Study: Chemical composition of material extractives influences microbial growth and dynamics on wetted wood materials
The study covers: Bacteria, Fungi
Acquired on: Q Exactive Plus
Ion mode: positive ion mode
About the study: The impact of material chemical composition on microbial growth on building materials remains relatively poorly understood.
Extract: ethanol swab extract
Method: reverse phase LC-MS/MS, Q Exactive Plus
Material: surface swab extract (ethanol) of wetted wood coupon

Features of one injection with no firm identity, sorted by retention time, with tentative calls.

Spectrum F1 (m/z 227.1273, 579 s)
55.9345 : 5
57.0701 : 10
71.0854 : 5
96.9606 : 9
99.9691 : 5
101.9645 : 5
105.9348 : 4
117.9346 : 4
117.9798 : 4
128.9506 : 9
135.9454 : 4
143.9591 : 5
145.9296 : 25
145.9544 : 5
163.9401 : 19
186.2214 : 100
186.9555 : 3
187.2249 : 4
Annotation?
Fragments with one fitting formula: 71.0854 C5H11+, 57.0701 C4H9+. No confident formula. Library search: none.

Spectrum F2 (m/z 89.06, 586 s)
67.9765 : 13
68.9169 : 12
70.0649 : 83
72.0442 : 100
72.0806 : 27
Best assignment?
No confident formula. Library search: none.

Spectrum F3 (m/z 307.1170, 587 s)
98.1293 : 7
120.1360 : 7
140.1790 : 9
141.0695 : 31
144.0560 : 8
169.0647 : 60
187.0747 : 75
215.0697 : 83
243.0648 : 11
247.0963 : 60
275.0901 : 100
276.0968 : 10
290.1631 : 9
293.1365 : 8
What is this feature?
No confident formula. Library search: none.

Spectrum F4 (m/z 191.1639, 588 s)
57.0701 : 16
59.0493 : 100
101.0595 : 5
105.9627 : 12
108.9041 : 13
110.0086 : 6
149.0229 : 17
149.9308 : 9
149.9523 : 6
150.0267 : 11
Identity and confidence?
Fragments with one fitting formula: 59.0493 C3H7O+, 57.0701 C4H9+. No confident formula. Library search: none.

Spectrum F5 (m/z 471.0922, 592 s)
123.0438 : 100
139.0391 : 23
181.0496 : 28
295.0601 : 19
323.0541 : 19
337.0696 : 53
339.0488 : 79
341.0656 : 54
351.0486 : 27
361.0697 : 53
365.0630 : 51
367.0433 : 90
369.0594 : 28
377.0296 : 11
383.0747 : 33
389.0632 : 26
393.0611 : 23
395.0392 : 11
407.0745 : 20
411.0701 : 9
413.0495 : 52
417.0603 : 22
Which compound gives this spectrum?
No confident formula. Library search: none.

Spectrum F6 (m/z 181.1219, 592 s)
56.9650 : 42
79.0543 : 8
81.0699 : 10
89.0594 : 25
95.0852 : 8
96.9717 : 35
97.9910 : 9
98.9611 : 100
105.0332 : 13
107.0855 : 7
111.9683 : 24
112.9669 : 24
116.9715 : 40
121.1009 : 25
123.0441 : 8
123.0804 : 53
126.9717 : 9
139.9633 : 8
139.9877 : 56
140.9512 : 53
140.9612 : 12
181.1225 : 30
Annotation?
Fragments with one fitting formula: 89.0594 C4H9O2+. No confident formula. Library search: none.

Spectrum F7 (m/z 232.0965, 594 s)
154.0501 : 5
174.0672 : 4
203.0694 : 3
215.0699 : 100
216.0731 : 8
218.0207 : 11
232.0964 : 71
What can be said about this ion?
No confident formula. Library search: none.

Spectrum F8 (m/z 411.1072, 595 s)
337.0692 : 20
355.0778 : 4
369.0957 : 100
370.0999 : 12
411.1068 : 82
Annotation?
No confident formula. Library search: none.

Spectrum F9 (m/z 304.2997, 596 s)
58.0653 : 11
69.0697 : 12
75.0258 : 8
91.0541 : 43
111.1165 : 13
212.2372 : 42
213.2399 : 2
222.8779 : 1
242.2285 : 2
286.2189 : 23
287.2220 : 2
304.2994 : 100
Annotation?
Fragments with one fitting formula: 111.1165 C8H15+, 69.0697 C5H9+, 58.0653 C3H8N+. No confident formula. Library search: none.

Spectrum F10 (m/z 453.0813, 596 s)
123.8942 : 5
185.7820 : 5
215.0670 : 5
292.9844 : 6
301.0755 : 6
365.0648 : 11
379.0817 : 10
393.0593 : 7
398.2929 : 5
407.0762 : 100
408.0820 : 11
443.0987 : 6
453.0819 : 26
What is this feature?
No confident formula. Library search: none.

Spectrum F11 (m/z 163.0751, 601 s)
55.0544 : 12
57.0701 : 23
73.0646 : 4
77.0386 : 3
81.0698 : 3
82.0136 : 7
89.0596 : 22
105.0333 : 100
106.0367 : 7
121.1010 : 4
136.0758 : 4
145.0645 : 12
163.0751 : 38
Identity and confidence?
Fragments with one fitting formula: 57.0701 C4H9+, 55.0544 C4H7+. No confident formula. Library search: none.

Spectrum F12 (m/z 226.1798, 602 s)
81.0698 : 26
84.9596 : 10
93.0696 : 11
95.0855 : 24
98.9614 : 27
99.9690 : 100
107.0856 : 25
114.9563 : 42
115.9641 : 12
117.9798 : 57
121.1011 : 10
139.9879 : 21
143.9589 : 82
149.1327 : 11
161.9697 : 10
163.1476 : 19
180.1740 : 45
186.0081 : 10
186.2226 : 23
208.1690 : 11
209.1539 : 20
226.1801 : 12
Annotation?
No confident formula. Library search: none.

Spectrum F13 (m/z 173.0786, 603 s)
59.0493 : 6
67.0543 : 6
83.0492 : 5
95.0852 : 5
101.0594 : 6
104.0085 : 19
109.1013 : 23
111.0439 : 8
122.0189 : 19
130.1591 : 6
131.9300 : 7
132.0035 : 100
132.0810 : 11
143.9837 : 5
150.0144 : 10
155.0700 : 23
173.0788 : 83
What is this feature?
Fragments with one fitting formula: 59.0493 C3H7O+. No confident formula. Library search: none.

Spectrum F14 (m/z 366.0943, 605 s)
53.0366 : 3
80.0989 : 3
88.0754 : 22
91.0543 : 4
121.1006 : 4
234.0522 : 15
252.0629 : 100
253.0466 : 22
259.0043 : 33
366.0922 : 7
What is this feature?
Fragments with one fitting formula: 88.0754 C4H10NO+. No confident formula. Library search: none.

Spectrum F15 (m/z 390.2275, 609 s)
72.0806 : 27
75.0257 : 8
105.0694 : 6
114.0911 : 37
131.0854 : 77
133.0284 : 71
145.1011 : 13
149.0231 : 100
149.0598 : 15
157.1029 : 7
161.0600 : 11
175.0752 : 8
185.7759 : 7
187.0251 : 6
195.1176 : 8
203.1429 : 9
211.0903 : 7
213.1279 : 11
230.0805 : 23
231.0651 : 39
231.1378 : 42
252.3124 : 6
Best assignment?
Fragments with one fitting formula: 72.0806 C4H10N+. No confident formula. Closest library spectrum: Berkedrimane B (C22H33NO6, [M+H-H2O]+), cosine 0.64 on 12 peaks; too weak to name it.

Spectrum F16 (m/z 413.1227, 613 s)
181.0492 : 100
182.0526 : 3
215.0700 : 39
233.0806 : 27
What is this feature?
No confident formula. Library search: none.

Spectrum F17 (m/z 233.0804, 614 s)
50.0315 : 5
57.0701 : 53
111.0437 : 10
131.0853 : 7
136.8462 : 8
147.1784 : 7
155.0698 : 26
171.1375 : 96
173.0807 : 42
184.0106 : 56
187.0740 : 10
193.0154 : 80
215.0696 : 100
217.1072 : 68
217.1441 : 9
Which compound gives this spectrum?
Fragments with one fitting formula: 57.0701 C4H9+. No confident formula. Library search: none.

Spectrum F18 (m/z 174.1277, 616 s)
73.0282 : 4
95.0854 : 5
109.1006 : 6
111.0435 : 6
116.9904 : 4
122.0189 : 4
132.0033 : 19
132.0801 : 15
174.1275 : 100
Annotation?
No confident formula. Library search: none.

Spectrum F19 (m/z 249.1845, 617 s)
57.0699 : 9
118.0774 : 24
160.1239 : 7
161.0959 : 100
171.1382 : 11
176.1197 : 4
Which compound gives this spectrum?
Fragments with one fitting formula: 57.0699 C4H9+. No confident formula. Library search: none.

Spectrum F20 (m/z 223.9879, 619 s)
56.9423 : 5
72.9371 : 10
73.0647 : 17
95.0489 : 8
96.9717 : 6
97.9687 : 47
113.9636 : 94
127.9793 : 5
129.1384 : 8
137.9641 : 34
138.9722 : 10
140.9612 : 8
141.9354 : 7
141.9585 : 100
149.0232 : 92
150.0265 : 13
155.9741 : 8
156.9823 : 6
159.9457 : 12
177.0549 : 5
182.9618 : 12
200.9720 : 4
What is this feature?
Likely inorganic or metal-containing ion. Confidence 0.80.

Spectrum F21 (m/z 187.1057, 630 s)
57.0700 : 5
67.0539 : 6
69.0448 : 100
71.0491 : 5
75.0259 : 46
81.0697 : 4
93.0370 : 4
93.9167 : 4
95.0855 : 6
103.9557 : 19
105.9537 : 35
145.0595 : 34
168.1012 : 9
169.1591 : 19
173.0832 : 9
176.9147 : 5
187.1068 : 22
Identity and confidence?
Fragments with one fitting formula: 69.0448 C3H5N2+, 57.0700 C4H9+. No confident formula. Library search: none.

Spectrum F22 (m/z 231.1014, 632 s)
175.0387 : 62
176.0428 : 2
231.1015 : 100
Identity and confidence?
No confident formula. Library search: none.
